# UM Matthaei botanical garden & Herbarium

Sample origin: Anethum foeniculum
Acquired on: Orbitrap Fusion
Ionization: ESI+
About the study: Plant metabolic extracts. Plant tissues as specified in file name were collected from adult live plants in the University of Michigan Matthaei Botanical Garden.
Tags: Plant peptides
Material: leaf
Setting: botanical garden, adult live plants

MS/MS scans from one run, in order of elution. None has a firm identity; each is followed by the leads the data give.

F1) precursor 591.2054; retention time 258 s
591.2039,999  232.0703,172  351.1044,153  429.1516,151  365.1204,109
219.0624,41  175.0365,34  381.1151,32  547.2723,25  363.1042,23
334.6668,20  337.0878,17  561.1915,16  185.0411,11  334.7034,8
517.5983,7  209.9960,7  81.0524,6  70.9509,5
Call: [M+Na]+ of C27H36O13; a weak lead is Citrusin B, COc1cc(C(O)C(CO)Oc2c(OC)cc(C=CCO)cc2OC)ccc1OC1OC(CO)C(O)C(O)C1O or something close to it. Class: Lignan glycosides. Confidence 0.61.
Candidates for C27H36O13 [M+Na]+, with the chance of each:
Citrusin B, COc1cc(C(O)C(CO)Oc2c(OC)cc(C=CCO)cc2OC)ccc1OC1OC(CO)C(O)C(O)C1O 0.61
not listed 0.39
Annotated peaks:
591.2039 C27H36NaO13+ precursor
429.1516 C21H26NaO8+
381.1151 C16H22NaO9+
365.1204 C16H22NaO8+
363.1042 C16H20NaO8+
351.1044 C15H20NaO8+
232.0703 C11H13NaO4+•
219.0624 C10H12NaO4+
175.0365 C8H8NaO3+

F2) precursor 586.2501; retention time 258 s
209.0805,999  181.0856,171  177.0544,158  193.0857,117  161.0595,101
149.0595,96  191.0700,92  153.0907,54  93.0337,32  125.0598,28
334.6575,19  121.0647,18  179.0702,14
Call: [M+NH4]+ of C27H36O13; a weak lead is Citrusin B, COc1cc(C(O)C(CO)Oc2c(OC)cc(C=CCO)cc2OC)ccc1OC1OC(CO)C(O)C(O)C1O or something close to it. Confidence 0.52.
Candidates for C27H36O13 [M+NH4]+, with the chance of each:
Citrusin B, COc1cc(C(O)C(CO)Oc2c(OC)cc(C=CCO)cc2OC)ccc1OC1OC(CO)C(O)C(O)C1O 0.30
Guaiacylglycerol beta-sinapyl ether 7-O-glucoside, COc1cc(C(OC2OC(CO)C(O)C(O)C2O)C(CO)Oc2c(OC)cc(C=CCO)cc2OC)ccc1O 0.11
COc1cc(C(O)C(CO)Oc2c(OC)cc(C=CCOC3OC(CO)C(O)C(O)C3O)cc2OC)ccc1O 0.03
not listed 0.56
Annotated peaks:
209.0805 C11H13O4+
193.0857 C11H13O3+
191.0700 C11H11O3+
181.0856 C10H13O3+
177.0544 C10H9O3+
161.0595 C10H9O2+
153.0907 C9H13O2+
149.0595 C9H9O2+

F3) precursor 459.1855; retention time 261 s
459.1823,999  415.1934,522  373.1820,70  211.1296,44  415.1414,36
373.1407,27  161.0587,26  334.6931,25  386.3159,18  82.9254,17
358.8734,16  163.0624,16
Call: Ion C19H32NaO11+, likely [M+Na]+ of C19H32O11; structure open. Confidence 0.84.
Annotated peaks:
459.1823 C19H32NaO11+ precursor
415.1934 C18H32NaO9+ (CO2 lost)
373.1820 C16H30NaO8+ (C3H2O3 lost)
211.1296 C10H20NaO3+

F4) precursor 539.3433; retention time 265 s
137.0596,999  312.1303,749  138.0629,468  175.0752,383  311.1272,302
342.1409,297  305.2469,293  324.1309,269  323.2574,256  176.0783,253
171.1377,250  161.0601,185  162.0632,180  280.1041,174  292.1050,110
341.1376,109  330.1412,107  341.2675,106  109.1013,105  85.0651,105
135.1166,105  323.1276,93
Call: Fragments with one fitting formula: 135.1166 C10H15+, 109.1013 C8H13+, 85.0651 C5H9O+.

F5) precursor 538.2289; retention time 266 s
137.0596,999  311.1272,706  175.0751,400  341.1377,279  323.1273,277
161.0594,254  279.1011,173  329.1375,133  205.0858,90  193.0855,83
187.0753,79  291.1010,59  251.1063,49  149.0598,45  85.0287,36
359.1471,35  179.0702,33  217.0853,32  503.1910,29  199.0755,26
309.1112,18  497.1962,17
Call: [M+NH4]+ of C26H32O11; a weak lead is COc1cc(C2Oc3c(OC)cc(C=CCO)cc3C2COC2OC(CO)C(O)C(O)C2O)ccc1O or something close to it. Class: 2-arylbenzofuran flavonoids. Confidence 0.51.
Candidates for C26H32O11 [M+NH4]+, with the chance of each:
Dehydrodiconiferyl alcohol 4-O-beta-D-glucopyranoside, COc1cc(C2Oc3c(OC)cc(C=CCO)cc3C2CO)ccc1OC1OC(CO)C(O)C(O)C1O 0.30
COc1cc(C2Oc3c(OC)cc(C=CCO)cc3C2COC2OC(CO)C(O)C(O)C2O)ccc1O 0.05
COc1cc(C2Oc3c(OC)cc(C=CCOC4OC(CO)C(O)C(O)C4O)cc3C2CO)ccc1O 0.05
not listed 0.60
Annotated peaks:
341.1377 C20H21O5+
329.1375 C19H21O5+
311.1272 C19H19O4+
291.1010 C19H15O3+
279.1011 C18H15O3+
251.1063 C17H15O2+
205.0858 C12H13O3+
193.0855 C11H13O3+
187.0753 C12H11O2+
175.0751 C11H11O2+
161.0594 C10H9O2+
149.0598 C9H9O2+
137.0596 C8H9O2+

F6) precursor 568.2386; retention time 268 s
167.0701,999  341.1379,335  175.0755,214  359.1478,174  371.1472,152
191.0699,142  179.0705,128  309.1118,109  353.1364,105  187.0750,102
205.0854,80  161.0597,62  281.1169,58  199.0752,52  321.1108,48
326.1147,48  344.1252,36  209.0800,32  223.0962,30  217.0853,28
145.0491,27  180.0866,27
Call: [M+NH4]+ of C27H34O12; a weak lead is Scorzonoside, COc1cc(C2Oc3c(OC)cc(C=CCO)cc3C2CO)cc(OC)c1OC1OC(CO)C(O)C(O)C1O or something close to it. Class: 2-arylbenzofuran flavonoids. Confidence 0.52.
Candidates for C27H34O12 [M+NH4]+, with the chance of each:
Scorzonoside, COc1cc(C2Oc3c(OC)cc(C=CCO)cc3C2CO)cc(OC)c1OC1OC(CO)C(O)C(O)C1O 0.13
COc1cc(C2Oc3c(OC)cc(C=CCO)cc3C2COC2OC(CO)C(O)C(O)C2O)cc(OC)c1O 0.04
not listed 0.83
Annotated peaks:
359.1478 C20H23O6+
341.1379 C20H21O5+
309.1118 C19H17O4+
281.1169 C18H17O3+
205.0854 C12H13O3+
199.0752 C13H11O2+
191.0699 C11H11O3+
187.0750 C12H11O2+
179.0705 C10H11O3+
175.0755 C11H11O2+
167.0701 C9H11O3+
161.0597 C10H9O2+

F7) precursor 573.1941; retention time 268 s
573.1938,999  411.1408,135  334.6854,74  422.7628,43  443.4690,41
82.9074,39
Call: Ion formula probably C27H34NaO12+.

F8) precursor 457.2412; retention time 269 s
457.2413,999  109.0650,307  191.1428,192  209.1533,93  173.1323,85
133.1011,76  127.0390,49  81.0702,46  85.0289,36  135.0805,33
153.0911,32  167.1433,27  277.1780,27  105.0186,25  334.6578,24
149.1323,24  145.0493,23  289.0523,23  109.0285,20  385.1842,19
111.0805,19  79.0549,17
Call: Ion C21H38NaO9+, likely [M+Na]+ of C21H38O9; structure open. This scan alone may not settle the call. Confidence 0.86.
Annotated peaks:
457.2413 C21H38NaO9+ precursor
289.0523 C9H14NaO9+
277.1780 C15H26NaO3+
209.1533 C13H21O2+
191.1428 C13H19O+
173.1323 C13H17+
167.1433 C11H19O+
153.0911 C9H13O2+
149.1323 C11H17+
145.0493 C6H9O4+
135.0805 C9H11O+
133.1011 C10H13+
127.0390 C6H7O3+
111.0805 C7H11O+
109.0650 C7H9O+
109.0285 C6H5O2+
105.0186 C3H5O4+
85.0289 C4H5O2+
81.0702 C6H9+
79.0549 C6H7+

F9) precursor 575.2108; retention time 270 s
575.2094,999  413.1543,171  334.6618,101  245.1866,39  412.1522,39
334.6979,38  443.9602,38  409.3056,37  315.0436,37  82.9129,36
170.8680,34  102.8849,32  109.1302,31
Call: Ion formula C27H36NaO12+; adduct and structure open. This scan alone may not settle the call.

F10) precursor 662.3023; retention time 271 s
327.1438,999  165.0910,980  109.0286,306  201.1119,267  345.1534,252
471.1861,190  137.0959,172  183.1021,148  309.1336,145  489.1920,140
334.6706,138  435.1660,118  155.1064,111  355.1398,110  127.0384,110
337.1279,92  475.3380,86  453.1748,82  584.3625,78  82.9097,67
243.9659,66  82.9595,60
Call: Ion formula probably C30H48NO15+. Confidence 0.69.
Annotated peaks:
471.1861 C22H31O11+
453.1748 C22H29O10+
355.1398 C17H23O8+
345.1534 C16H25O8+
337.1279 C17H21O7+
327.1438 C16H23O7+
309.1336 C16H21O6+
201.1119 C10H17O4+
183.1021 C10H15O3+
165.0910 C10H13O2+
155.1064 C9H15O2+
137.0959 C9H13O+
127.0384 C6H7O3+
109.0286 C6H5O2+

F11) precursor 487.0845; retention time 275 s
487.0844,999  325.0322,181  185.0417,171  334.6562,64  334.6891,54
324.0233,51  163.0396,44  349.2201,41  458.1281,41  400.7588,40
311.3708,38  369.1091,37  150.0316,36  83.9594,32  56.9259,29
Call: [M+Na]+ of C21H20O12; a weak lead is Hyperoside, O=c1c(OC2OC(CO)C(O)C(O)C2O)c(-c2ccc(O)c(O)c2)oc2cc(O)cc(O)c12 or something close to it. Class: Flavonoids. Confidence 0.63.
Candidates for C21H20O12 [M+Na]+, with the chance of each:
Isoquercitroside, O=c1c(OC2OC(C(O)CO)C(O)C2O)c(-c2ccc(O)c(O)c2)oc2cc(O)cc(O)c12 0.30
Hyperoside, O=c1c(OC2OC(CO)C(O)C(O)C2O)c(-c2ccc(O)c(O)c2)oc2cc(O)cc(O)c12 0.11
O=c1c(OC2OC(CO)C(O)C(O)C2O)c(-c2cc(O)cc(O)c2)oc2cc(O)cc(O)c12 0.06
O=c1cc2oc(-c3ccc(O)c(O)c3)c(OC3OC(CO)C(O)C(O)C3O)c(O)c-2c(O)c1 0.05
O=c1c(-c2ccc(O)c(O)c2)coc2cc(O)c(OC3OC(CO)C(O)C(O)C3O)c(O)c12 0.04
not listed 0.44
Annotated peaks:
487.0844 C21H20NaO12+ precursor
325.0322 C15H10NaO7+
324.0233 C15H9NaO7+•
185.0417 C6H10NaO5+
163.0396 C9H7O3+
150.0316 C8H6O3+•

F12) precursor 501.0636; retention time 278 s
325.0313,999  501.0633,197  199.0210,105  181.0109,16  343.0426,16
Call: Likely Quercetin-3-O-glucuronide, O=C(O)C1OC(Oc2c(-c3ccc(O)c(O)c3)oc3cc(O)cc(O)c3c2=O)C(O)C(O)C1O or a close isomer (C21H18O13, [M+Na]+). Class: Flavonoids. Confidence 0.84.
Candidates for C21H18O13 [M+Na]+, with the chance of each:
Quercetin-3-O-glucuronide, O=C(O)C1OC(Oc2c(-c3ccc(O)c(O)c3)oc3cc(O)cc(O)c3c2=O)C(O)C(O)C1O 0.84
not listed 0.16
Annotated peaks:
501.0633 C21H18NaO13+ precursor
325.0313 C15H10NaO7+
199.0210 C6H8NaO6+

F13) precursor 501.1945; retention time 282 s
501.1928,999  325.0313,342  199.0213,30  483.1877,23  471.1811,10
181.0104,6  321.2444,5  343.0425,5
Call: Ion formula C21H34NaO12+; adduct and structure open. This scan alone may not settle the call.

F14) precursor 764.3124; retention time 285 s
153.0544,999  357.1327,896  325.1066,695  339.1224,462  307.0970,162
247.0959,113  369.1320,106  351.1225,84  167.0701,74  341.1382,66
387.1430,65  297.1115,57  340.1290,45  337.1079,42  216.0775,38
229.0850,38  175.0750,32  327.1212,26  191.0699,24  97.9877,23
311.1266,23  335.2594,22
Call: [M+NH4]+ of C37H46O16; a weak lead is COc1cc(C(O)C(CO)Oc2c(OC)cc(C3Oc4c(OC)cc(C=CCO)cc4C3COC3OC(CO)C(O)C(O)C3O)cc2OC)ccc1O or something close to it. Confidence 0.50.
Candidates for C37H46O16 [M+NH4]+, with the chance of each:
COc1cc(C(O)C(CO)Oc2c(OC)cc(C3Oc4c(OC)cc(C=CCO)cc4C3COC3OC(CO)C(O)C(O)C3O)cc2OC)ccc1O 0.13
COc1cc(C(O)C(CO)Oc2c(OC)cc(C3Oc4c(OC)cc(C=CCO)cc4C3CO)cc2OC)ccc1OC1OC(CO)C(O)C(O)C1O (in silico) 0.03
not listed 0.84
Annotated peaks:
387.1430 C21H23O7+
369.1320 C21H21O6+
357.1327 C20H21O6+
351.1225 C21H19O5+
341.1382 C20H21O5+
339.1224 C20H19O5+
337.1079 C20H17O5+
325.1066 C19H17O5+
307.0970 C19H15O4+
297.1115 C18H17O4+
247.0959 C14H15O4+
167.0701 C9H11O3+
153.0544 C8H9O3+

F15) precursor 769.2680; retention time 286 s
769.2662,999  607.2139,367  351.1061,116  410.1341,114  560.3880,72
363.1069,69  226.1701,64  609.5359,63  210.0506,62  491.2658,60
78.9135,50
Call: [M+Na]+ of C37H46O16; a weak lead is COc1cc(C2OC(c3cc(OC)c(OC(CO)C(O)c4ccc(OC5OC(CO)C(O)C(O)C5O)c(OC)c4)c(OC)c3)C3COCC23)ccc1O or something close to it. This scan alone may not settle the call. Confidence 0.51.
Annotated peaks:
769.2662 C37H46NaO16+ precursor
607.2139 C31H36NaO11+
491.2658 C27H39O8+
410.1341 C21H23NaO7+•

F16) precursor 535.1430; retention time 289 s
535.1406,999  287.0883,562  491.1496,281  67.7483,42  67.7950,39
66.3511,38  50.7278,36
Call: Ion C23H28NaO13+, likely [M+Na]+ of C23H28O13; structure open. Confidence 0.99.
Annotated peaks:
535.1406 C23H28NaO13+ precursor
287.0883 C14H16NaO5+

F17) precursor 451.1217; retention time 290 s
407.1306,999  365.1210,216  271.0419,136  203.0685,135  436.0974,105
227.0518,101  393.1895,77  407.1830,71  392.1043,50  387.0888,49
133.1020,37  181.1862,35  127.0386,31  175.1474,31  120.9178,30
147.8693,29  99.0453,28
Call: Ranked ion formulas (unconfirmed): C19H24NaO11+ (score 0.76, explains 71%). Top candidate: [M+Na]+ of C19H24O11. Under C19H24NaO11+: peaks explained: 407.1306 C18H24NaO9+, 387.0888 C14H20NaO11+, 365.1210 C16H22NaO8+, 271.0419 C9H12NaO8+, 227.0518 C8H12NaO6+, 203.0685 C10H12NaO3+. Mass differences fit CO2 to 407.1306, C3H2O3 to 365.1210.

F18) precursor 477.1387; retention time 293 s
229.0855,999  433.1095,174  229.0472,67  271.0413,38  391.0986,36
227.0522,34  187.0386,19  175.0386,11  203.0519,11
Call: Ion formula probably C23H25O11+. Confidence 0.58.
Annotated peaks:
229.0855 C14H13O3+

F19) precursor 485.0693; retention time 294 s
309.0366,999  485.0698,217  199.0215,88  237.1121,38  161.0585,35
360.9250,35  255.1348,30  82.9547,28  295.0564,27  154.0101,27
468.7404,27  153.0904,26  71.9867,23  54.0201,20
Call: Ion C21H18NaO12+, likely [M+Na]+ of C21H18O12; structure open. Confidence 0.72.
Candidates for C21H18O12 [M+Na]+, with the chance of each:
kaempferol 5-O-glucuronide, O=C(O)C1OC(Oc2cc(O)cc3oc(-c4ccc(O)cc4)c(O)c(=O)c23)C(O)C(O)C1O 0.17
O=C(O)C1OC(Oc2c(-c3ccc(O)c(O)c3)oc3cccc(O)c3c2=O)C(O)C(O)C1O 0.05
not listed 0.78
Annotated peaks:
485.0698 C21H18NaO12+ precursor
309.0366 C15H10NaO6+
199.0215 C6H8NaO6+

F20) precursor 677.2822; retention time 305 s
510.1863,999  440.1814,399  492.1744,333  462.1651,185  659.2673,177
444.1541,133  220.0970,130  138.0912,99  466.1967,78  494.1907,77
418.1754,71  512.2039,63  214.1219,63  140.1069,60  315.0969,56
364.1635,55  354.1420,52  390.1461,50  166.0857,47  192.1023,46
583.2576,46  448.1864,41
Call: Ion C35H41N4O10+, likely [M+H]+ of C35H40N4O10; structure open. This scan alone may not settle the call. Confidence 0.76.
Annotated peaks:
583.2576 C33H35N4O6+ (C2H6O4 lost)
512.2039 C26H30N3O8+
510.1863 C26H28N3O8+
494.1907 C26H28N3O7+
466.1967 C25H28N3O6+
462.1651 C25H24N3O6+
448.1864 C25H26N3O5+
444.1541 C25H22N3O5+
440.1814 C23H26N3O6+
418.1754 C24H24N3O4+
390.1461 C22H20N3O4+
315.0969 C16H15N2O5+
220.0970 C12H14NO3+
214.1219 C14H16NO+
192.1023 C11H14NO2+
166.0857 C9H12NO2+
140.1069 C8H14NO+
138.0912 C8H12NO+

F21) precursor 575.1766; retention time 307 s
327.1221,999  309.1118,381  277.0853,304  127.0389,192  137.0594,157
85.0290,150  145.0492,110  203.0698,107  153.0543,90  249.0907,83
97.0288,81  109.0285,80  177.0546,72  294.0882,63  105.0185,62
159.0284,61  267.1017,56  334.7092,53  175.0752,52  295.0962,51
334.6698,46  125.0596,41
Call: Ion formula probably C28H31O13+. Confidence 0.84.
Annotated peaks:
327.1221 C19H19O5+
309.1118 C19H17O4+
295.0962 C18H15O4+
277.0853 C18H13O3+
267.1017 C17H15O3+
249.0907 C17H13O2+
203.0698 C12H11O3+
177.0546 C10H9O3+
175.0752 C11H11O2+
159.0284 C6H7O5+
153.0543 C8H9O3+
145.0492 C6H9O4+
137.0594 C8H9O2+
127.0389 C6H7O3+
125.0596 C7H9O2+
109.0285 C6H5O2+
105.0185 C3H5O4+
97.0288 C5H5O2+
85.0290 C4H5O2+

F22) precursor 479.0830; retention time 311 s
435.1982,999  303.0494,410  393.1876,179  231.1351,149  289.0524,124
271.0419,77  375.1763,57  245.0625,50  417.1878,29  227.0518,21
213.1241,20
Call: Ion formula probably C21H19O13+. This scan alone may not settle the call.
